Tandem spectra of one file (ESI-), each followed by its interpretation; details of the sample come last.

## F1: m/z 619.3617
78.959 / 934 O3P-; 96.970 / 114 H2O4P-; 152.996 / 168 C3H6O5P-; 255.233 / 310 C16H31O2-; 619.362 / 999 C31H56O10P- precursor
ID: Tentatively the lipid PA 28:2;O2 (C31H57O10P, [M-H]-).

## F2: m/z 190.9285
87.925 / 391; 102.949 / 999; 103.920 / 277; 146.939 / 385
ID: Likely inorganic or metal-containing ion.

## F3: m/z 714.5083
255.233 / 416 C16H31O2-; 279.233 / 999 C18H31O2-; 714.508 / 265 C39H73NO8P- precursor
ID: Probably PE 34:2, C39H74NO8P, as [M-H]-.

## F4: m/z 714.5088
255.233 / 348 C16H31O2-; 279.233 / 999 C18H31O2-; 714.510 / 750 C39H73NO8P- precursor
ID: Probably PE 34:2, C39H74NO8P, as [M-H]-.

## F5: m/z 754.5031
78.959 / 346 O3P-; 171.103 / 149 C9H15O3-; 277.217 / 153 C18H29O2-; 279.233 / 999 C18H31O2-; 295.228 / 809 C18H31O3-;
754.502 / 785 C41H73NO9P- precursor
ID: Probably PE 36:4;O, C41H74NO9P, as [M-H]-.

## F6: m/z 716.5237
255.233 / 334 C16H31O2-; 281.249 / 999 C18H33O2-; 716.524 / 879 C39H75NO8P- precursor
ID: Likely formula C39H76NO8P ([M-H]-, ion C39H75NO8P-). Likely class: Glycerophospholipids.

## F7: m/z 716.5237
140.012 / 35; 255.233 / 343 C16H31O2-; 281.249 / 999 C18H33O2-; 452.279 / 44 C21H43NO7P-; 716.524 / 906 C39H75NO8P- precursor
ID: Tentatively the lipid PE 34:1 (C39H76NO8P, [M-H]-).

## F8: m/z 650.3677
125.097 / 276 C8H13O-; 187.097 / 405 C9H15O4-; 650.368 / 999 C31H57NO11P- precursor
ID: Tentatively the lipid PE 26:2;O3 (C31H58NO11P, [M-H]-).

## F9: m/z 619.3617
563.335 / 999 C28H52O9P- (C3H4O lost); 564.339 / 258; 619.362 / 243 C31H56O10P- precursor
ID: Tentatively the lipid PA 28:2;O2 (C31H57O10P, [M-H]-). This scan alone may not settle the call.

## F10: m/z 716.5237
255.233 / 356 C16H31O2-; 281.249 / 999 C18H33O2-; 716.524 / 806 C39H75NO8P- precursor
ID: Likely formula C39H76NO8P ([M-H]-, ion C39H75NO8P-).

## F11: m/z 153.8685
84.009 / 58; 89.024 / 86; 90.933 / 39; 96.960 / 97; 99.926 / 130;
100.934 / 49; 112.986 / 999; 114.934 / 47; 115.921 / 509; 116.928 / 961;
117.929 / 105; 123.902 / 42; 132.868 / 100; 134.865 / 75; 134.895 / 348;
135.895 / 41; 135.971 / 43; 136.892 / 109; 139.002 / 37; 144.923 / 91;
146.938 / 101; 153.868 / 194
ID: Likely inorganic or metal-containing ion.

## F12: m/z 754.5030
279.233 / 920 C18H31O2-; 295.228 / 340 C18H31O3-; 754.503 / 999 C41H73NO9P- precursor
ID: Probably PE 36:4;O, C41H74NO9P, as [M-H]-.

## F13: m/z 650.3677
125.097 / 238 C8H13O-; 187.098 / 358 C9H15O4-; 650.369 / 999 C31H57NO11P- precursor
ID: Tentatively the lipid PE 26:2;O3 (C31H58NO11P, [M-H]-).

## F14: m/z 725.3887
78.959 / 138 O3P-; 152.996 / 110 C3H6O5P-; 171.103 / 289 C9H15O3-; 241.012 / 136 C6H10O8P-; 255.233 / 227 C16H31O2-;
725.387 / 999 C34H62O14P- precursor
ID: Tentatively the lipid PI 25:1;O (C34H63O14P, [M-H]-).

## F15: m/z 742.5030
255.233 / 289 C16H31O2-; 279.233 / 765 C18H31O2-; 742.504 / 999 C40H73NO9P- precursor
ID: Likely formula C40H74NO9P ([M-H]-, ion C40H73NO9P-). Likely class: Glycerophospholipids.
Structure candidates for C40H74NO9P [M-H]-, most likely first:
- CCCCCC=CCC=CCCCCCCCC(=O)OC(COC(=O)CCCCCCCCCCCCCCC)COP(=O)(O)OCCNC=O (in silico): 0.16
- other: 0.84

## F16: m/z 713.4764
78.959 / 83 O3P-; 152.996 / 63 C3H6O5P-; 255.233 / 287 C16H31O2-; 279.233 / 824 C18H31O2-; 713.477 / 999 C39H70O9P- precursor
ID: Likely formula C39H71O9P ([M-H]-, ion C39H70O9P-). Likely class: Glycerophospholipids.
